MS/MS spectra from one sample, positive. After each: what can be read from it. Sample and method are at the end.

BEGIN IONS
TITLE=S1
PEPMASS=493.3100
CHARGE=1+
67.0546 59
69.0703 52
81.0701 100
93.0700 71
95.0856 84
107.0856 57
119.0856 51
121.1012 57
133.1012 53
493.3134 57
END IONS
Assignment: Fragments with one fitting formula: 119.0856 C9H11+, 107.0856 C8H11+, 95.0856 C7H11+, 93.0700 C7H9+, 81.0701 C6H9+, 69.0703 C5H9+, 67.0546 C5H7+. Tentative formulas, best first: C27H45N2O4S+ 0.23; C35H41O2+ 0.21. tR 304 s.

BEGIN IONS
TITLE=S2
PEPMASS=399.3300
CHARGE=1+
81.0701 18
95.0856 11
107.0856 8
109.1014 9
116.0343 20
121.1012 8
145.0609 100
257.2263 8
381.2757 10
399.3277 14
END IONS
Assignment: Fragments with one fitting formula: 145.0609 C5H9N2O3+, 116.0343 C4H6NO3+, 109.1014 C8H13+, 107.0856 C8H11+, 95.0856 C7H11+, 81.0701 C6H9+. tR 303 s.

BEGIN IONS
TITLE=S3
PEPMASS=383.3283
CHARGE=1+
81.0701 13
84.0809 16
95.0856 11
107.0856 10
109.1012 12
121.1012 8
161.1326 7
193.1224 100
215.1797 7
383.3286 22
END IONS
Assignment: Tentative formulas, best first: C22H43N2O3+ 0.69. Top candidate: [M+H]+ of C22H42N2O3. Assuming C22H43N2O3+: main product ions: 193.1224 C12H17O2+, 161.1326 C12H17+, 109.1012 C8H13+, 107.0856 C8H11+, 95.0856 C7H11+, 84.0809 C5H10N+, 81.0701 C6H9+. tR 296 s.

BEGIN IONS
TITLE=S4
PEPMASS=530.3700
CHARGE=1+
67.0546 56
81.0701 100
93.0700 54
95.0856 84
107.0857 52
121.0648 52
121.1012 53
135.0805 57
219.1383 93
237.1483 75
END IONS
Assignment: Fragments with one fitting formula: 107.0857 C8H11+, 95.0856 C7H11+, 93.0700 C7H9+, 81.0701 C6H9+, 67.0546 C5H7+. Tentative formulas, best first: C28H52NO8+ 0.29. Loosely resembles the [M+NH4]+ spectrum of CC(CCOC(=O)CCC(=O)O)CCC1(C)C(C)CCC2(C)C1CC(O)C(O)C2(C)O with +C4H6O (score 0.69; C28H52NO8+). tR 296 s.

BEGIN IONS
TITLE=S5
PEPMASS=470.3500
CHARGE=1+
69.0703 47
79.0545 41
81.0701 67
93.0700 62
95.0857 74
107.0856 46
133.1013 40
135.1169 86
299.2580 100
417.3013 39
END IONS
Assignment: Fragments with one fitting formula: 107.0856 C8H11+, 95.0857 C7H11+, 93.0700 C7H9+, 81.0701 C6H9+, 79.0545 C6H7+, 69.0703 C5H9+. Tentative formulas, best first: C26H48NO6+ 0.27. tR 302 s.

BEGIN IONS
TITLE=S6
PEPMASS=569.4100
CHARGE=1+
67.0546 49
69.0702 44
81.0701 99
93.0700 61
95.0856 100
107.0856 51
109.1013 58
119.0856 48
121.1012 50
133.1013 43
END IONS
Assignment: Fragments with one fitting formula: 119.0856 C9H11+, 109.1013 C8H13+, 107.0856 C8H11+, 95.0856 C7H11+, 93.0700 C7H9+, 81.0701 C6H9+, 69.0702 C5H9+, 67.0546 C5H7+. Tentative formulas, best first: C38H53N2O2+ 0.11. tR 305 s.

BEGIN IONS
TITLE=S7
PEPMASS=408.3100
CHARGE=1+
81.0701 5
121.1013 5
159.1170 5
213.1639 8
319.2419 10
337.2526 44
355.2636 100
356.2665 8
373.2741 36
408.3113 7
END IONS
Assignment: [M+NH4]+ of C24H38O4; a weak lead is 7alpha-hydroxy-3-oxo-5beta-cholan-24-oate, CC(CCC(=O)O)C1CCC2C3C(O)CC4CC(=O)CCC4(C)C3CCC12C or something close to it. Estimated probability 0.68. tR 299 s.
Fragment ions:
408.3113 = precursor
373.2741 = C24H37O3+ (H2O + NH3 lost)
355.2636 = C24H35O2+ (2 H2O + NH3 lost)
337.2526 = C24H33O+ (H9NO3 lost)
319.2419 = C24H31+ (H11NO4 lost)
213.1639 = C16H21+
159.1170 = C12H15+
81.0701 = C6H9+
Ranked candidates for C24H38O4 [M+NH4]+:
Apocholic acid, CC(CCC(=O)O)C1CCC2=C3CCC4CC(O)CCC4(C)C3CC(O)C21C: 30%
7alpha-hydroxy-3-oxo-5beta-cholan-24-oate, CC(CCC(=O)O)C1CCC2C3C(O)CC4CC(=O)CCC4(C)C3CCC12C: 12%
not listed: 58%

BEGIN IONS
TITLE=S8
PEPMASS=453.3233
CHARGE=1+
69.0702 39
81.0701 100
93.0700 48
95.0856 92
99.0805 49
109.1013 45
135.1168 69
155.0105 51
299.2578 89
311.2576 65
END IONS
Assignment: Ion formula probably C26H45O6+. Estimated probability 0.68. tR 298 s.
Fragment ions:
311.2576 = C19H35O3+
299.2578 = C18H35O3+
109.1013 = C8H13+
99.0805 = C6H11O+
95.0856 = C7H11+
93.0700 = C7H9+
81.0701 = C6H9+
69.0702 = C5H9+

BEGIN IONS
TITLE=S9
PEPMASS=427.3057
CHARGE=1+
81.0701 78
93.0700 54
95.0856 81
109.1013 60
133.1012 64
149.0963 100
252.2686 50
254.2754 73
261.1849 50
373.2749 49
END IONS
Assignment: Ion formula probably C24H43O6+. Another ion of the same compound would help confirm this. Estimated probability 0.83. tR 304 s.
Fragment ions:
373.2749 = C24H37O3+ (3 H2O lost)
149.0963 = C10H13O+
109.1013 = C8H13+
95.0856 = C7H11+
93.0700 = C7H9+
81.0701 = C6H9+

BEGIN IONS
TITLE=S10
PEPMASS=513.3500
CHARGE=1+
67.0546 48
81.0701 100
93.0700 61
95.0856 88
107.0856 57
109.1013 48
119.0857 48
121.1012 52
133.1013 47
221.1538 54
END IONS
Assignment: Fragments with one fitting formula: 119.0857 C9H11+, 109.1013 C8H13+, 107.0856 C8H11+, 95.0856 C7H11+, 93.0700 C7H9+, 81.0701 C6H9+, 67.0546 C5H7+. tR 295 s.

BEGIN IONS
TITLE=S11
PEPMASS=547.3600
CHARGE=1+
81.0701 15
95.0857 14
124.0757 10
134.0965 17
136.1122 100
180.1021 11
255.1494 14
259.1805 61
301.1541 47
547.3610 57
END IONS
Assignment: Ion formula probably C30H52NaO7+. Another ion of the same compound would help confirm this. Much of the strong signal is not assigned to this ion. tR 299 s.

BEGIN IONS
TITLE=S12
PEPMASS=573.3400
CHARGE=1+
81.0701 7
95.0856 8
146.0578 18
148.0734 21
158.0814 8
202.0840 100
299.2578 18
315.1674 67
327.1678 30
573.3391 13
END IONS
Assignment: Fragments with one fitting formula: 95.0856 C7H11+, 81.0701 C6H9+. tR 295 s.

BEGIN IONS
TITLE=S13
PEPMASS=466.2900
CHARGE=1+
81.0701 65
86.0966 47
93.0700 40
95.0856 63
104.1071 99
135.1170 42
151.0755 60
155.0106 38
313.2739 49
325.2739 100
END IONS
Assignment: Ion formula probably C22H45NO7P+. A better scan would help confirm this. Estimated probability 0.85. tR 305 s.
Fragment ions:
325.2739 = C20H37O3+
313.2739 = C19H37O3+
155.0106 = C3H8O5P+
151.0755 = C9H11O2+
104.1071 = C5H14NO+
95.0856 = C7H11+
93.0700 = C7H9+
86.0966 = C5H12N+
81.0701 = C6H9+

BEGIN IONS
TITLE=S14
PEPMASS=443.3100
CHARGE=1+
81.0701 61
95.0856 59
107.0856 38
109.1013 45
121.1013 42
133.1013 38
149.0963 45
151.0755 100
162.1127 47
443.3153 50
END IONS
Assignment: Fragments with one fitting formula: 109.1013 C8H13+, 107.0856 C8H11+, 95.0856 C7H11+, 81.0701 C6H9+. Tentative formulas, best first: C23H43N2O6+ 0.46. tR 301 s.

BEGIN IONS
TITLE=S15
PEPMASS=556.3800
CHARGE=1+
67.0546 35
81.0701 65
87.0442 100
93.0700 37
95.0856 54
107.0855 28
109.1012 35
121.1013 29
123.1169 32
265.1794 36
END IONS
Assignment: Fragments with one fitting formula: 123.1169 C9H15+, 109.1012 C8H13+, 107.0855 C8H11+, 95.0856 C7H11+, 93.0700 C7H9+, 87.0442 C4H7O2+, 81.0701 C6H9+, 67.0546 C5H7+. Tentative formulas, best first: C37H50NO3+ 0.18. tR 306 s.

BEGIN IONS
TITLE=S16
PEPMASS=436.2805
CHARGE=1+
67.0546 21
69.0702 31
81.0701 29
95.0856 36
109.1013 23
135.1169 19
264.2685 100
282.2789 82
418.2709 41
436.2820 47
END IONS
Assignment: Probably LPE O-16:2, C21H42NO6P, as [M+H]+. Estimated probability 0.73. tR 302 s.
Fragment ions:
436.2820 = precursor
418.2709 = C21H41NO5P+ (H2O lost)
282.2789 = C18H36NO+
264.2685 = C18H34N+
109.1013 = C8H13+
95.0856 = C7H11+
81.0701 = C6H9+
69.0702 = C5H9+
67.0546 = C5H7+

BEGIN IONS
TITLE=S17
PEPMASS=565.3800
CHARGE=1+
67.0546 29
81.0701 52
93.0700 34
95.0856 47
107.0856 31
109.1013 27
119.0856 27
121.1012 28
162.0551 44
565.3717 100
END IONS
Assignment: Fragments with one fitting formula: 119.0856 C9H11+, 109.1013 C8H13+, 107.0856 C8H11+, 95.0856 C7H11+, 93.0700 C7H9+, 81.0701 C6H9+, 67.0546 C5H7+. tR 297 s.

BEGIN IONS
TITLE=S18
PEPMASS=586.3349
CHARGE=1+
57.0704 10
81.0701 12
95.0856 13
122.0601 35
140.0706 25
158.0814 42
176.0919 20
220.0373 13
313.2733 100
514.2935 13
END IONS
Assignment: C26H53NO11P+; most likely C26H52NO11P as [M+H]+. No structure assigned. Estimated probability 0.71. tR 305 s.
Fragment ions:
514.2935 = C26H45NO7P+ (H8O4 lost)
313.2733 = C19H37O3+
220.0373 = C7H11NO5P+
176.0919 = C7H14NO4+
158.0814 = C7H12NO3+
140.0706 = C7H10NO2+
122.0601 = C7H8NO+
95.0856 = C7H11+
81.0701 = C6H9+
57.0704 = C4H9+

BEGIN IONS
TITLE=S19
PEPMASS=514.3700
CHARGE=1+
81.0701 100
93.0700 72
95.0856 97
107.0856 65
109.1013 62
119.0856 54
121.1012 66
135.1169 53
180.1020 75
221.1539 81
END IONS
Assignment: Fragments with one fitting formula: 119.0856 C9H11+, 109.1013 C8H13+, 107.0856 C8H11+, 95.0856 C7H11+, 93.0700 C7H9+, 81.0701 C6H9+. Tentative formulas, best first: C35H48NO2+ 0.18. tR 303 s.

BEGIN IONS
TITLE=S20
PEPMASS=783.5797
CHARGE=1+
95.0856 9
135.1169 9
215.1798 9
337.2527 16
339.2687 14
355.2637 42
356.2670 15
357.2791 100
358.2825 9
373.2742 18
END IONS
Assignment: [M+H]+ of C48H78O8; a weak lead is CC(CCC(=O)O)C1CCC2C3C(O)CC4CC(OC(=O)CCC(C)C5CCC6C7C(O)CC8CC(O)CCC8(C)C7CC(O)C56C)CCC4(C)C3CCC12C or something close to it. Estimated probability 0.51. tR 300 s.
Fragment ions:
373.2742 = C24H37O3+
357.2791 = C24H37O2+
355.2637 = C24H35O2+
339.2687 = C24H35O+
337.2527 = C24H33O+
215.1798 = C16H23+
95.0856 = C7H11+
Ranked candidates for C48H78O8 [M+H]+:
CC(CCC(=O)O)C1CCC2C3C(O)CC4CC(OC(=O)CCC(C)C5CCC6C7C(O)CC8CC(O)CCC8(C)C7CC(O)C56C)CCC4(C)C3CCC12C: 38%
CC(CCC(=O)OC1CCC2(C)C(C1)CC(O)C1C2CC(O)C2(C)C(C(C)CCC(=O)O)CCC12)C1CCC2C3CCC4CC(O)CCC4(C)C3CC(O)C12C: 10%
CC(CCC(=O)OC1CCC2(C)C(C1)CC(O)C1C2CC(O)C2(C)C(C(C)CCC(=O)O)CCC12)C1CCC2C3C(O)CC4CC(O)CCC4(C)C3CCC12C: 7%
not listed: 45%

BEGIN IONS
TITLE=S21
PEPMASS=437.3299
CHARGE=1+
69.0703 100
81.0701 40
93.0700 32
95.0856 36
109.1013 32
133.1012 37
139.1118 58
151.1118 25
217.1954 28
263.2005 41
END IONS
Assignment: Fragments with one fitting formula: 109.1013 C8H13+, 95.0856 C7H11+, 93.0700 C7H9+, 81.0701 C6H9+, 69.0703 C5H9+. tR 303 s.

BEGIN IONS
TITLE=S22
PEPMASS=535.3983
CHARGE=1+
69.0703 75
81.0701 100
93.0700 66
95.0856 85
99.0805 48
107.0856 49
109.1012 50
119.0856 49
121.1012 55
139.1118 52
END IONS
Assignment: C32H55O6+; most likely C32H54O6 as [M+H]+. No structure assigned. Estimated probability 0.73. tR 295 s.
Fragment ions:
139.1118 = C9H15O+
119.0856 = C9H11+
109.1012 = C8H13+
107.0856 = C8H11+
99.0805 = C6H11O+
95.0856 = C7H11+
93.0700 = C7H9+
81.0701 = C6H9+
69.0703 = C5H9+
Ranked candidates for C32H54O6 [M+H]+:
C=CC=CC(C)C1OC(=O)CCC=CC(C)C(O)CC(O)C=CC(C)C(O)C(C)CC(C)CCC(O)C1C: 21%
C=CC=CC(C)C(O)C(C)C1CCC(C)CC(C)C(O)C(C)C=CC(O)CC(O)C(C)C=CCCC(=O)O1: 3%
not listed: 76%

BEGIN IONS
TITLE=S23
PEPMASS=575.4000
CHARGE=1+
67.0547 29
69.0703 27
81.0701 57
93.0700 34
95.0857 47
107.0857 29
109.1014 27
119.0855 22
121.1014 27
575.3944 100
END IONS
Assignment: Fragments with one fitting formula: 119.0855 C9H11+, 109.1014 C8H13+, 107.0857 C8H11+, 95.0857 C7H11+, 93.0700 C7H9+, 81.0701 C6H9+, 69.0703 C5H9+, 67.0547 C5H7+. tR 306 s.

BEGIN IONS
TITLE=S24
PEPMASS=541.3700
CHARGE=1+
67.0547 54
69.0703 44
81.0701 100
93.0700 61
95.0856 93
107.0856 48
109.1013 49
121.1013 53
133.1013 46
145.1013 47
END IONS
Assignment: Fragments with one fitting formula: 145.1013 C11H13+, 109.1013 C8H13+, 107.0856 C8H11+, 95.0856 C7H11+, 93.0700 C7H9+, 81.0701 C6H9+, 69.0703 C5H9+, 67.0547 C5H7+. Tentative formulas, best first: C34H53O3S+ 0.14. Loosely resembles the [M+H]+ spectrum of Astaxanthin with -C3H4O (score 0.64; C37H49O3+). tR 298 s.

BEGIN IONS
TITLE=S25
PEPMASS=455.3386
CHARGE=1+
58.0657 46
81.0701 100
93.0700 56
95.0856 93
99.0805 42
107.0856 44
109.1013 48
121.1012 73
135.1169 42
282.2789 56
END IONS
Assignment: Fragments with one fitting formula: 109.1013 C8H13+, 107.0856 C8H11+, 95.0856 C7H11+, 93.0700 C7H9+, 81.0701 C6H9+, 58.0657 C3H8N+. tR 297 s.

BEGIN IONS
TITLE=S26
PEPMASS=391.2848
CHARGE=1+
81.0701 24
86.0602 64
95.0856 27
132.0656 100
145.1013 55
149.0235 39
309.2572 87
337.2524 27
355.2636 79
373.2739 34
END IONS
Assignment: Ion formula C24H39O4+; adduct and structure open. Possibly formed in the source. Estimated probability 1.00. tR 298 s.
Fragment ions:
373.2739 = C24H37O3+ (H2O lost)
355.2636 = C24H35O2+ (2 H2O lost)
337.2524 = C24H33O+ (3 H2O lost)
309.2572 = C23H33+ (CH6O4 lost)
149.0235 = C8H5O3+
145.1013 = C11H13+
95.0856 = C7H11+
81.0701 = C6H9+

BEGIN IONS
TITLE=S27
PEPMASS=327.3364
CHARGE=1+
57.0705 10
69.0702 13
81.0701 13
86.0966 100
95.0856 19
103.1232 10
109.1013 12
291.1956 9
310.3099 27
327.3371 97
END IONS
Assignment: [M+H]+ of C20H42N2O; a weak lead is N-(8-aminooctyl)dodecanamide, CCCCCCCCCCCC(=O)NCCCCCCCCN or something close to it. Estimated probability 0.50. tR 306 s.
Fragment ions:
327.3371 = precursor
310.3099 = C20H40NO+ (NH3 lost)
109.1013 = C8H13+
103.1232 = C5H15N2+
95.0856 = C7H11+
86.0966 = C5H12N+
81.0701 = C6H9+
69.0702 = C5H9+
57.0705 = C4H9+

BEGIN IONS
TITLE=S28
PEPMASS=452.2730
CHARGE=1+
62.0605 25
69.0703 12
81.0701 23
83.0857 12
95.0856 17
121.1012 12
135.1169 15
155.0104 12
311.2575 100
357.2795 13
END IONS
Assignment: Fragments with one fitting formula: 95.0856 C7H11+, 83.0857 C6H11+, 81.0701 C6H9+, 69.0703 C5H9+, 62.0605 C2H8NO+. tR 296 s.

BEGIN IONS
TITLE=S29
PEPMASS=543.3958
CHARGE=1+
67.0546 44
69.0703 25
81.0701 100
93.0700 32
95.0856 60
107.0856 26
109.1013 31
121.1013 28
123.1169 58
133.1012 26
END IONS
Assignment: Fragments with one fitting formula: 123.1169 C9H15+, 109.1013 C8H13+, 107.0856 C8H11+, 95.0856 C7H11+, 93.0700 C7H9+, 81.0701 C6H9+, 69.0703 C5H9+, 67.0546 C5H7+. tR 293 s.

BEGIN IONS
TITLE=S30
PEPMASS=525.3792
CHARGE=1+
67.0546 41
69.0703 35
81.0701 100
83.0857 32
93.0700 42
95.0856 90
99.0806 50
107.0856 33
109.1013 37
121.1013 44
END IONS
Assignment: Ion formula probably C30H53O7+. Estimated probability 0.74. tR 302 s.
Fragment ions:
109.1013 = C8H13+
107.0856 = C8H11+
99.0806 = C6H11O+
95.0856 = C7H11+
93.0700 = C7H9+
83.0857 = C6H11+
81.0701 = C6H9+
69.0703 = C5H9+
67.0546 = C5H7+
Ranked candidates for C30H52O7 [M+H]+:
Cubensic acid, CCC(C)CC(C=C(C)C(O)C(C)C=CC(O)C(C)C=CC(O)C(C)C=C(C)C(O)C(C)C(=O)O)CO: 10%
not listed: 90%

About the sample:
MS platform: Q Exactive
Method: C18 positive ESI, Q Exactive
Run type: blank
Study: Amerindians UrbanizationGradient
Keywords: feces, urine, skin, urban
